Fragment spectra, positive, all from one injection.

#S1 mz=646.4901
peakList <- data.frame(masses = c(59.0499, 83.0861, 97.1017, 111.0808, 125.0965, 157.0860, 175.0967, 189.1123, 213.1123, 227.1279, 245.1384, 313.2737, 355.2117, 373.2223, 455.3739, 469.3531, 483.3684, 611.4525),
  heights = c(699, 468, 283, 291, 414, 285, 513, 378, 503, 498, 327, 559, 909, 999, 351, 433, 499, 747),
  label = c("C3H7O+", "C6H11+", "C7H13+", "C7H11O+", "C8H13O+", "C8H13O3+", "C8H15O4+", "C9H17O4+", "C11H17O4+", "C12H19O4+", "C12H21O5+", "C19H37O3+", "C19H31O6+", "C19H33O7+", "C27H51O5+ loss of C8H17NO4", "C27H49O6+ loss of C8H19NO3", "C28H51O6+ loss of C7H17NO3", "C35H63O8+ loss of H2O + NH3"))
Interpretation: Tentative composition C35H68NO9+. Observed at 42.1 min.

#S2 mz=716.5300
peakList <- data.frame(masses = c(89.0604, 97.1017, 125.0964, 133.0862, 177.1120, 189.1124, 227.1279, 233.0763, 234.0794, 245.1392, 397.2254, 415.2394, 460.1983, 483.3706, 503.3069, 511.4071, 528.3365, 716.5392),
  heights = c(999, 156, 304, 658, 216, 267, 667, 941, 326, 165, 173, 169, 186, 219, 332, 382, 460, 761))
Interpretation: Low-mass fragments fit 133.0862 C6H13O3+, 125.0964 C8H13O+, 97.1017 C7H13+, 89.0604 C4H9O2+. No formula scored well. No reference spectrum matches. Observed at 42.2 min.

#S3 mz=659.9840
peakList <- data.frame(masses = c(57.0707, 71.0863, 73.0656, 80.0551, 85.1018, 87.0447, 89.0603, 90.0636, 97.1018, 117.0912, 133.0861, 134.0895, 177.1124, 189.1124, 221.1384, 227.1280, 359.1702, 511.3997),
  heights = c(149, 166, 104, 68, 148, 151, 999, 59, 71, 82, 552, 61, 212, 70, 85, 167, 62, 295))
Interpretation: Low-mass fragments fit 133.0861 C6H13O3+, 117.0912 C6H13O2+, 97.1018 C7H13+, 89.0603 C4H9O2+, 87.0447 C4H7O2+, 85.1018 C6H13+. No formula scored well. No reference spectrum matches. Observed at 42.2 min.

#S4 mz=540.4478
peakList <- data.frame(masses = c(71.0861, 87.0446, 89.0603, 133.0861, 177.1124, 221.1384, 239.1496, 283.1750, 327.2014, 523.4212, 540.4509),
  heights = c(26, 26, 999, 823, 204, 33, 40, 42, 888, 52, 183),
  label = c(NA, NA, NA, NA, NA, NA, "C10H23O6+", "C12H27O7+", "C14H31O8+", "C28H59O8+ loss of NH3", "precursor"))
Interpretation: [M+NH4]+ of C28H58O8; a weak lead is CCCCCCCCCCCCCCOCCOCCOCCOCCOCCOCCOCCO or something close to it. Observed at 42.4 min.
Structure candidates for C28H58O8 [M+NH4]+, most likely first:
- CCCCCCCCCCCCCCOCCOCCOCCOCCOCCOCCOCCO (0.36)
- not listed (0.64)

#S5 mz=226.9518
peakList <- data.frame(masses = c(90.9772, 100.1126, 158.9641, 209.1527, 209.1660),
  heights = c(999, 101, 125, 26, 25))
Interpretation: Reads as inorganic or metal-containing ion. Observed at 42.5 min.

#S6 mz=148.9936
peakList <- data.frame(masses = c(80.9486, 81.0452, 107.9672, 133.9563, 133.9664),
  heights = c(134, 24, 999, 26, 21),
  label = c(NA, NA, "C2H3ClNS+ loss of C2H3N", NA, NA))
Interpretation: Tentative composition C4H6ClN2S+. Observed at 42.7 min.

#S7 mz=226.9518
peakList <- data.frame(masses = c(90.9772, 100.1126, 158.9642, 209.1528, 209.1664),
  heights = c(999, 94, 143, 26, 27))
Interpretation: Reads as inorganic or metal-containing ion. Observed at 42.9 min.

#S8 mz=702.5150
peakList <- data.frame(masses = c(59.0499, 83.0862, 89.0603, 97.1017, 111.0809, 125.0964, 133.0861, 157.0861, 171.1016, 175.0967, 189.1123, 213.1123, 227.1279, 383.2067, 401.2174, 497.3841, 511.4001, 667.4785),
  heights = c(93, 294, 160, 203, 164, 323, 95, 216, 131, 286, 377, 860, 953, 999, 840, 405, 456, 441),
  label = c("C3H7O+", "C6H11+", NA, "C7H13+", "C7H11O+", "C8H13O+", NA, "C8H13O3+", "C9H15O3+", "C8H15O4+", "C9H17O4+", "C11H17O4+", "C12H19O4+", "C20H31O7+", "C20H33O8+", "C29H53O6+", "C30H55O6+ loss of C8H17NO4", "C38H67O9+ loss of H2O + NH3"))
Interpretation: Tentative composition C38H72NO10+. Observed at 42.9 min.

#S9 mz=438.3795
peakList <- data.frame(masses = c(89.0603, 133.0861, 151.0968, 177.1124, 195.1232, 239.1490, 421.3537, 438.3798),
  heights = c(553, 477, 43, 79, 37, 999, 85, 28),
  label = c(NA, NA, "C6H15O4+", NA, NA, "C10H23O6+ loss of C13H29N", "C23H49O6+ loss of NH3", "precursor"))
Interpretation: C23H52NO6+; most likely C23H48O6 as [M+NH4]+. No structure assigned. Likely class: Organooxygen compounds. Observed at 43.1 min.
Structure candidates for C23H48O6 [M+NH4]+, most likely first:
- 2-[2-[2-[2-(2-tridecoxyethoxy)ethoxy]ethoxy]ethoxy]ethanol, CCCCCCCCCCCCCOCCOCCOCCOCCOCCO (0.20)
- CCCCCCCCCCCC(C)OCCOCCOCCOCCOCCO (in silico) (0.11)
- not listed (0.69)

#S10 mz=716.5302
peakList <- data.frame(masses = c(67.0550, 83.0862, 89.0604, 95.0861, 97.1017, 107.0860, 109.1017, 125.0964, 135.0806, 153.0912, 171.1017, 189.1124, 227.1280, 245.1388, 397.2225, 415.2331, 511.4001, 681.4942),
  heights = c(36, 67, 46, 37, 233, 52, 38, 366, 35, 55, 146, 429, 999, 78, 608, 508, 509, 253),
  label = c(NA, "C6H11+", NA, NA, "C7H13+", "C8H11+", NA, "C8H13O+", NA, "C9H13O2+", "C9H15O3+", "C9H17O4+", "C12H19O4+", "C12H21O5+", NA, "C21H35O8+", "C30H55O6+", "C39H69O9+ loss of H2O + NH3"))
Interpretation: Tentative composition C39H74NO10+. Observed at 43.2 min.

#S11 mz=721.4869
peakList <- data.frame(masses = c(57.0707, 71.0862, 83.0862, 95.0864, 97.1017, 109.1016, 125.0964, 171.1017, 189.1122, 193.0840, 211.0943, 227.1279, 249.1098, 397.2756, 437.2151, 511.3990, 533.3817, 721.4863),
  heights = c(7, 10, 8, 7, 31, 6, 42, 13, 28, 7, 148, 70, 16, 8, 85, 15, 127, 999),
  label = c("C4H9+", "C5H11+", "C6H11+", "C7H11+", "C7H13+", "C8H13+", "C8H13O+", "C9H15O3+", "C9H17O4+", "C9H14NaO3+", "C9H16NaO4+", "C12H19O4+", "C12H18NaO4+", NA, "C21H34NaO8+", NA, "C30H54NaO6+ loss of C9H16O4", "precursor"))
Interpretation: Tentative composition C39H70NaO10+. Observed at 43.2 min.

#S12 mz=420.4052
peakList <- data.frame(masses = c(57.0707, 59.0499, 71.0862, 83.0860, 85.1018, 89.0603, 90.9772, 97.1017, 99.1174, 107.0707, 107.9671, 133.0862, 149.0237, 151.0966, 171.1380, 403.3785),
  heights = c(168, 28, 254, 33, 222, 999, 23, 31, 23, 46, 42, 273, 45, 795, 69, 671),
  label = c("C4H9+", NA, "C5H11+", NA, "C6H13+", NA, NA, NA, NA, "C4H11O3+", NA, NA, NA, "C6H15O4+", "C10H19O2+", "C24H51O4+ loss of NH3"))
Interpretation: [M+NH4]+ of C24H50O4; a weak lead is 2-[2-(2-octadecoxyethoxy)ethoxy]ethanol, CCCCCCCCCCCCCCCCCCOCCOCCOCCO or something close to it. Observed at 43.5 min.
Structure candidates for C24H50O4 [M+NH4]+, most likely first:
- 2-[2-(2-octadecoxyethoxy)ethoxy]ethanol, CCCCCCCCCCCCCCCCCCOCCOCCOCCO (0.63)
- CC(C)CCCCCCCCCCCCCCCOCCOCCOCCO (in silico) (0.03)
- not listed (0.34)

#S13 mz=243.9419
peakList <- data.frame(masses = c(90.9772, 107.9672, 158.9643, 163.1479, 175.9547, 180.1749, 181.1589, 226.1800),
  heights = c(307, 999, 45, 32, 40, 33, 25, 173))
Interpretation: Reads as inorganic or metal-containing ion. Observed at 43.5 min.

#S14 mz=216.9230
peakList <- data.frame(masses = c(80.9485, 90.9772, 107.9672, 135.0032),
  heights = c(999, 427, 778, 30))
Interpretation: Reads as inorganic or metal-containing ion. Observed at 44.0 min.

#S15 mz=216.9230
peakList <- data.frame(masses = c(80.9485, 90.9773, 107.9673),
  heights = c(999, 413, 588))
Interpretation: Reads as inorganic or metal-containing ion. Observed at 44.6 min.

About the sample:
Source: Piper nigrum
Mass spectrometer: Q Exactive
Material: leaf
Project: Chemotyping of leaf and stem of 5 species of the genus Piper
